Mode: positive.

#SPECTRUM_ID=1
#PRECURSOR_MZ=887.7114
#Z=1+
	67.0549, 4 C5H7+
	69.0706, 4 C5H9+
	74.0608, 3
	81.0706, 7 C6H9+
	83.0862, 3 C6H11+
	93.0707, 4 C7H9+
	95.0861, 9 C7H11+
	97.1019, 4 C7H13+
	109.1017, 5 C8H13+
	121.1016, 3 C9H13+
	587.5024, 7 C36H68NaO4+
	609.4851, 17
	617.4564, 8 C39H62NaO4+
	887.7104, 100 precursor
-> The ion is C56H96NaO6+. This ion alone may not settle the call. RT = 842 s

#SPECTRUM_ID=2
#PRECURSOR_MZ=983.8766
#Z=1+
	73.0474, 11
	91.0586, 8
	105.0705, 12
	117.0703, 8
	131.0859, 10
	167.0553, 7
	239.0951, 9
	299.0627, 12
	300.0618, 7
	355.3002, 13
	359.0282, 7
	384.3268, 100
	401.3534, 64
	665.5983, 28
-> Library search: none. No confident formula. Low-mass fragments fit 131.0859 C10H11+, 117.0703 C9H9+, 105.0705 C8H9+. RT = 845 s

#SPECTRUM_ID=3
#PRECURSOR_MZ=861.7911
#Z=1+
	67.0550, 28 C5H7+
	69.0706, 27 C5H9+
	71.0863, 100 C5H11+
	81.0705, 59 C6H9+
	83.0498, 37 C5H7O+
	83.0862, 41 C6H11+
	85.1019, 61 C6H13+
	95.0861, 74 C7H11+
	97.1017, 30 C7H13+
	109.1017, 47 C8H13+
	111.1173, 12 C8H15+
	123.1173, 20 C9H15+
	137.1325, 11 C10H17+
	239.2371, 11 C16H31O+
-> C55H105O6+; most likely C55H104O6 as [M+H]+. No structure assigned. RT = 846 s

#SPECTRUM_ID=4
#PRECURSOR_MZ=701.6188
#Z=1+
	60.9277, 5
	81.0709, 3
	95.0863, 4
	105.0704, 19 C8H9+
	109.1016, 4
	117.0705, 6 C9H9+
	123.1171, 4
	131.0862, 13 C10H11+
	145.1019, 5 C11H13+
	355.3005, 12 C25H39O+
	367.2986, 4
	384.3266, 100 C26H42NO+
	401.3531, 51 C26H45N2O+
	665.5975, 13
-> Ion formula probably C44H81N2O4+. Likely class: Fatty Acyls. RT = 850 s.
Structure candidates for C44H80N2O4 [M+H]+, most likely first: CCCCCCC(O)CCCCCCCCCCC(=O)NCc1cccc(CNC(=O)CCCCCCCCCCC(O)CCCCCC)c1 (32%); something else (68%)

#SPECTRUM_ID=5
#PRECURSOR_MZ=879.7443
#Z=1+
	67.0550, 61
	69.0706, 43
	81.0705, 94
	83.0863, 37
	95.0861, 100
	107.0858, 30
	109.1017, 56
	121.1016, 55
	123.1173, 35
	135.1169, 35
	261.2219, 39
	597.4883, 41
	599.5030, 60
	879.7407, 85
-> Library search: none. No confident formula. Low-mass fragments fit 135.1169 C10H15+, 123.1173 C9H15+, 121.1016 C9H13+, 109.1017 C8H13+, 107.0858 C8H11+, 95.0861 C7H11+, 83.0863 C6H11+, 81.0705 C6H9+, 69.0706 C5H9+, 67.0550 C5H7+. RT = 852 s

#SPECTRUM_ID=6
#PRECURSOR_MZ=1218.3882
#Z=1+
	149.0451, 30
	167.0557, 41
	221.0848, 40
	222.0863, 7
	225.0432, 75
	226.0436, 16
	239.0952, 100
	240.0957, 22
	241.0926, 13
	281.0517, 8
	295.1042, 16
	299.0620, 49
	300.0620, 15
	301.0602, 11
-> Likely siloxane background ion. RT = 856 s

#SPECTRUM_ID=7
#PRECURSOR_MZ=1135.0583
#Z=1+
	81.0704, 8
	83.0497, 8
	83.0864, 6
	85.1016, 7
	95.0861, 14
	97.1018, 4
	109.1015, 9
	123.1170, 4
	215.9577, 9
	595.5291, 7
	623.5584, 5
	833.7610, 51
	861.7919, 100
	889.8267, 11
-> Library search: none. No confident formula. Low-mass fragments fit 109.1015 C8H13+, 95.0861 C7H11+, 85.1016 C6H13+, 83.0864 C6H11+, 83.0497 C5H7O+, 81.0704 C6H9+. RT = 857 s

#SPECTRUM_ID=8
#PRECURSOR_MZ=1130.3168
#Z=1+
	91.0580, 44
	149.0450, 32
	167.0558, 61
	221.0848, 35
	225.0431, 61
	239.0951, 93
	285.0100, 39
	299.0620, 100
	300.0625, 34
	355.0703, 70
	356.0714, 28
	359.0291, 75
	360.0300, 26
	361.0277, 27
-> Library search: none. No confident formula. RT = 866 s

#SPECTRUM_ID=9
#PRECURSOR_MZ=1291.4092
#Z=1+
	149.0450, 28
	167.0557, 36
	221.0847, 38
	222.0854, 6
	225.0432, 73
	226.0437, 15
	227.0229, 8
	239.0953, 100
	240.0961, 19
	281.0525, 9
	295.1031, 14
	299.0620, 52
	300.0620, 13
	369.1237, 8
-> Likely siloxane background ion. RT = 868 s

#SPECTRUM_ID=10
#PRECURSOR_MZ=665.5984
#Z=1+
	100.1126, 8 C6H14N+
	105.0703, 33 C8H9+
	117.0703, 19 C9H9+
	122.0967, 5 C8H12N+
	131.0858, 27 C10H11+
	145.1014, 11 C11H13+
	355.2996, 18
	367.3016, 6 C26H39O+
	381.3835, 9
	383.3989, 11
	384.3264, 100 C26H42NO+
	401.3531, 15 C26H45N2O+
	497.2718, 6
	647.6438, 9
-> Ion formula probably C44H77N2O2+. RT = 872 s.
Structure candidates for C44H76N2O2 [M+H]+, most likely first: CCCCCCCCC=CCCCCCCCC(=O)NCc1cccc(CNC(=O)CCCCCCCC=CCCCCCCCC)c1 (8%); CCCCCCCCC=CCCCCCCCC(=O)NCc1ccc(CNC(=O)CCCCCCCC=CCCCCCCCC)cc1 (5%); something else (87%)

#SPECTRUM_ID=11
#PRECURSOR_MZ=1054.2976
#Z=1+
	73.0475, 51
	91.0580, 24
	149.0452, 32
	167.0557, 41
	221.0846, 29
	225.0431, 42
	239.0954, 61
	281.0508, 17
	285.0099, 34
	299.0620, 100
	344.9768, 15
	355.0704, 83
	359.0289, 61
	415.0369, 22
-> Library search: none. No confident formula. Low-mass fragments fit 149.0452 C5H9O5+. RT = 873 s

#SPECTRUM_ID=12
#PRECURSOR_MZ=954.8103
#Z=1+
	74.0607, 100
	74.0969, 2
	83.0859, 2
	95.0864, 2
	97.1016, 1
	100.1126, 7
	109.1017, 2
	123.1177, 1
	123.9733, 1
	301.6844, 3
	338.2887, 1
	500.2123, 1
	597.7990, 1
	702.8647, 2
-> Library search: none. No confident formula. Low-mass fragments fit 100.1126 C6H14N+, 74.0607 C3H8NO+. RT = 873 s

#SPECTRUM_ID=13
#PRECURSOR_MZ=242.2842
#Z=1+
	142.1594, 3 C9H20N+
	184.2070, 1 C12H26N+ loss of C4H10
	186.2219, 2 C12H28N+ loss of C4H8
	242.2845, 100 precursor
-> [M]+ of C16H36N; probably Tetrabutylammonium, CCCC[N+](CCCC)(CCCC)CCCC or a near isomer. Likely class: Organonitrogen compounds. RT = 879 s.
Structure candidates for C16H36N [M]+, most likely first: Tetrabutylammonium, CCCC[N+](CCCC)(CCCC)CCCC (48%); something else (52%)

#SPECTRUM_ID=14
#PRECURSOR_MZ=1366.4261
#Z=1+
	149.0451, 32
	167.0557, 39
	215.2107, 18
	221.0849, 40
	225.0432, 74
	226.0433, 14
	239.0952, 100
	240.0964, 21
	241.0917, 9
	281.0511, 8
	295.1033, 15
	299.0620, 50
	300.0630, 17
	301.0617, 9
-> Likely siloxane background ion. RT = 880 s

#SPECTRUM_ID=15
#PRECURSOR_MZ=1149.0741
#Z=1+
	81.0706, 19 C6H9+
	83.0498, 14 C5H7O+
	83.0863, 13 C6H11+
	85.1018, 23 C6H13+
	95.0862, 27 C7H11+
	97.1018, 13 C7H13+
	109.1017, 16 C8H13+
	123.1172, 10 C9H15+
	137.1327, 6 C10H17+
	609.5469, 8
	847.7753, 81 C54H103O6+
	861.7916, 46 C55H105O6+
	875.8079, 100 C56H107O6+
	889.8224, 16 C57H109O6+
-> Ion formula probably C72H142NO8+. RT = 884 s.
Structure candidates for C72H138O8 [M+NH4]+, most likely first: CCCCCCCCCCCCCCCCCCCCCC(=O)OC(CO)C1OCC(OC(=O)CCCCCCCCCCCCCCCCCCCCC)C1OC(=O)CCCCCCCCCCCCCCCCCCCCC (15%); CCCCCCCCCCCC(=O)OC(CCCCCCCC)CCCCCCCCC(=O)OCCCCCCCCCCCCOC(=O)CCCCCCCC(CCCCCCCCC)OC(=O)CCCCCCCCCCC (6%); CCCCCCCCCCCCCCCCCC(=O)OC(=O)CCCCCCCCCCC(CCCCCC)OC(=O)CCCCCCCCCCC(CCCCCC)OC(=O)CCCCCCCCCCC(O)CCCCCC (3%); something else (76%)

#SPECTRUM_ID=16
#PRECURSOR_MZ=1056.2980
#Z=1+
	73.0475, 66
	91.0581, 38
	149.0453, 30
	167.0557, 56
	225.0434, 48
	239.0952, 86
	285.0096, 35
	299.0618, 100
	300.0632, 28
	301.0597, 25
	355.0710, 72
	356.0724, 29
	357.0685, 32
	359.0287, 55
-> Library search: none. No confident formula. Low-mass fragments fit 149.0453 C5H9O5+. RT = 885 s

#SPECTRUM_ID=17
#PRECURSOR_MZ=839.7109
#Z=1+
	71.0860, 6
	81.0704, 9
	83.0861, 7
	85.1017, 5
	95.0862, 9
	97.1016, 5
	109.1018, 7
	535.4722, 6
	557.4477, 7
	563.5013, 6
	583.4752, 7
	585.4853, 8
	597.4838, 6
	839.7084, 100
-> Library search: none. No confident formula. Low-mass fragments fit 109.1018 C8H13+, 97.1016 C7H13+, 95.0862 C7H11+, 85.1017 C6H13+, 83.0861 C6H11+, 81.0704 C6H9+, 71.0860 C5H11+. RT = 885 s

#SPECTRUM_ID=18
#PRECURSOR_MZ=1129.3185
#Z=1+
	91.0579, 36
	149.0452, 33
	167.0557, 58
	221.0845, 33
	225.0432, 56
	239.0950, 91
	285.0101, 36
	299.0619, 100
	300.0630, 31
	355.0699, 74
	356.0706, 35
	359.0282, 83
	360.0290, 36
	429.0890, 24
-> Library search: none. No confident formula. Low-mass fragments fit 149.0452 C5H9O5+. RT = 885 s

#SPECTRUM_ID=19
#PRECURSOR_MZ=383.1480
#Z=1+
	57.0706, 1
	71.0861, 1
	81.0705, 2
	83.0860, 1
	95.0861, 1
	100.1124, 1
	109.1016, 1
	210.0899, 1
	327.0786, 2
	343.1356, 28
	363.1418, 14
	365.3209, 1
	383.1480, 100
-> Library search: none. No confident formula. Neutral losses: HF to 363.1418. Low-mass fragments fit 81.0705 C6H9+. RT = 885 s

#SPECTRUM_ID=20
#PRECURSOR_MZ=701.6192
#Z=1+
	60.9320, 5
	81.0704, 4
	95.0860, 5 C7H11+
	105.0705, 15 C8H9+
	117.0699, 9 C9H9+
	131.0860, 14 C10H11+
	145.1015, 4 C11H13+
	173.1326, 4
	187.1487, 5 C14H19+
	355.2988, 15
	367.2967, 7 C21H39N2O3+
	384.3266, 100 C26H42NO+
	401.3529, 60 C26H45N2O+
	665.5980, 13
-> Ion formula probably C44H81N2O4+. Likely class: Fatty Acyls. RT = 887 s.
Structure candidates for C44H80N2O4 [M+H]+, most likely first: CCCCCCC(O)CCCCCCCCCCC(=O)NCc1cccc(CNC(=O)CCCCCCCCCCC(O)CCCCCC)c1 (33%); something else (67%)

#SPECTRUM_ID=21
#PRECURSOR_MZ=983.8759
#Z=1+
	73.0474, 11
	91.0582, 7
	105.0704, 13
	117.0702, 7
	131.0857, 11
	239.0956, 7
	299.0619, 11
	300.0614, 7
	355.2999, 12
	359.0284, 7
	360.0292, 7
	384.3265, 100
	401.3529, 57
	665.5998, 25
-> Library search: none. No confident formula. Low-mass fragments fit 131.0857 C10H11+, 117.0702 C9H9+, 105.0704 C8H9+. RT = 887 s

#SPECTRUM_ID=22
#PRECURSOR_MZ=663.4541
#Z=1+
	57.0707, 9 C4H9+
	83.0863, 3
	95.0862, 3
	100.1126, 13
	109.1017, 2
	117.1389, 3
	364.3576, 6
	381.3848, 26
	383.1415, 14 C22H24O4P+
	439.2039, 49 C26H32O4P+
	495.2667, 100 C30H40O4P+
	551.3297, 50 C34H48O4P+
	607.3929, 15 C38H56O4P+ loss of C4H8
	645.6309, 11
-> [M+H]+ of C42H63O4P; probably Tris(2,4-di-tert-butylphenyl)phosphate, CC(C)(C)c1ccc(OP(=O)(Oc2ccc(C(C)(C)C)cc2C(C)(C)C)Oc2ccc(C(C)(C)C)cc2C(C)(C)C)c(C(C)(C)C)c1 or a near isomer. Likely class: Organic phosphoric acids and derivatives. RT = 888 s.
Structure candidates for C42H63O4P [M+H]+, most likely first: Tris(2,4-di-tert-butylphenyl)phosphate, CC(C)(C)c1ccc(OP(=O)(Oc2ccc(C(C)(C)C)cc2C(C)(C)C)Oc2ccc(C(C)(C)C)cc2C(C)(C)C)c(C(C)(C)C)c1 (41%); tris(3,5-ditert-butylphenyl) phosphate, CC(C)(C)c1cc(OP(=O)(Oc2cc(C(C)(C)C)cc(C(C)(C)C)c2)Oc2cc(C(C)(C)C)cc(C(C)(C)C)c2)cc(C(C)(C)C)c1 (3%); something else (56%)

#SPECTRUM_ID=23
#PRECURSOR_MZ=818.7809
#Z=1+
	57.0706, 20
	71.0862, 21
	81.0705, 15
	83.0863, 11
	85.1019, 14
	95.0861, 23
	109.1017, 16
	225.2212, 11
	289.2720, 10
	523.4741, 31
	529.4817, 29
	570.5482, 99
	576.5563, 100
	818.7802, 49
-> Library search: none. No confident formula. Low-mass fragments fit 109.1017 C8H13+, 95.0861 C7H11+, 85.1019 C6H13+, 83.0863 C6H11+, 81.0705 C6H9+, 71.0862 C5H11+, 57.0706 C4H9+. RT = 891 s

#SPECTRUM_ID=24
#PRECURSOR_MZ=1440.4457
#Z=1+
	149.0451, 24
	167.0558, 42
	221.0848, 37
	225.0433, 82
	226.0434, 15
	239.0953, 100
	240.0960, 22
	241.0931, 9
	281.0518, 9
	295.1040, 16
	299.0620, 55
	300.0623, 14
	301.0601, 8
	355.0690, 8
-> Likely siloxane background ion. RT = 891 s

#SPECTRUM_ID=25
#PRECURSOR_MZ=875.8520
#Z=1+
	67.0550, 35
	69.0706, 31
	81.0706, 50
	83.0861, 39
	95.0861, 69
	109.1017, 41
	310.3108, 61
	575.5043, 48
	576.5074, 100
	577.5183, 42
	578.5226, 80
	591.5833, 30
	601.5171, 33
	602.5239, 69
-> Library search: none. No confident formula. Low-mass fragments fit 109.1017 C8H13+, 95.0861 C7H11+, 83.0861 C6H11+, 81.0706 C6H9+, 69.0706 C5H9+, 67.0550 C5H7+. The spectrum may be mixed. RT = 895 s

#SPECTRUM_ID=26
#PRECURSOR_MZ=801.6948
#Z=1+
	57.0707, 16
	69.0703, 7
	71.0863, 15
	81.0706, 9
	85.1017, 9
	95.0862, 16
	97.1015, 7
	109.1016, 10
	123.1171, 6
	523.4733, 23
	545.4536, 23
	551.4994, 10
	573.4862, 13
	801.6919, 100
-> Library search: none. No confident formula. Low-mass fragments fit 123.1171 C9H15+, 109.1016 C8H13+, 97.1015 C7H13+, 95.0862 C7H11+, 85.1017 C6H13+, 81.0706 C6H9+, 71.0863 C5H11+, 69.0703 C5H9+, 57.0707 C4H9+. RT = 896 s

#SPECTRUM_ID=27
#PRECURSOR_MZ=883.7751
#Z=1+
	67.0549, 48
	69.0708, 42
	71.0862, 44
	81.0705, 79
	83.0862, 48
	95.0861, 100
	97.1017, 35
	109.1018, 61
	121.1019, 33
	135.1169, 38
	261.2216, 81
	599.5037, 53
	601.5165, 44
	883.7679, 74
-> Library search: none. No confident formula. Low-mass fragments fit 135.1169 C10H15+, 121.1019 C9H13+, 109.1018 C8H13+, 97.1017 C7H13+, 95.0861 C7H11+, 83.0862 C6H11+, 81.0705 C6H9+, 71.0862 C5H11+, 69.0708 C5H9+, 67.0549 C5H7+. RT = 896 s

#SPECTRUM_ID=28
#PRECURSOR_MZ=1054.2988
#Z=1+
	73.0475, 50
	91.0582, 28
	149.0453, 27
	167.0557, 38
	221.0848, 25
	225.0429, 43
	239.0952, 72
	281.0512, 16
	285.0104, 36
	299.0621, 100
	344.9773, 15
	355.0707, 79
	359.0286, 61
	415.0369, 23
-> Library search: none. No confident formula. Low-mass fragments fit 149.0453 C5H9O5+. RT = 897 s

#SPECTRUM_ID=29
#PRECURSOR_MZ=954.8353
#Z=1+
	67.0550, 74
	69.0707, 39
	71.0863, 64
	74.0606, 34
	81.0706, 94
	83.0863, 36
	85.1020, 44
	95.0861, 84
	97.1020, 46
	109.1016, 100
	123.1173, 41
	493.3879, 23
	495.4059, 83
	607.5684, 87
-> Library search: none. No confident formula. Low-mass fragments fit 123.1173 C9H15+, 109.1016 C8H13+, 97.1020 C7H13+, 95.0861 C7H11+, 85.1020 C6H13+, 83.0863 C6H11+, 81.0706 C6H9+, 74.0606 C3H8NO+, 71.0863 C5H11+, 69.0707 C5H9+, 67.0550 C5H7+. RT = 899 s

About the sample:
Sample origin: Danio rerio
Instrument: Thermo Q Exactive HF-X Orbitrap
Genotype: tango2 mutant
Time: 4 weeks
Material: muscle
Method: reversed phase C18, positive/negative switching, lipidomics
Sample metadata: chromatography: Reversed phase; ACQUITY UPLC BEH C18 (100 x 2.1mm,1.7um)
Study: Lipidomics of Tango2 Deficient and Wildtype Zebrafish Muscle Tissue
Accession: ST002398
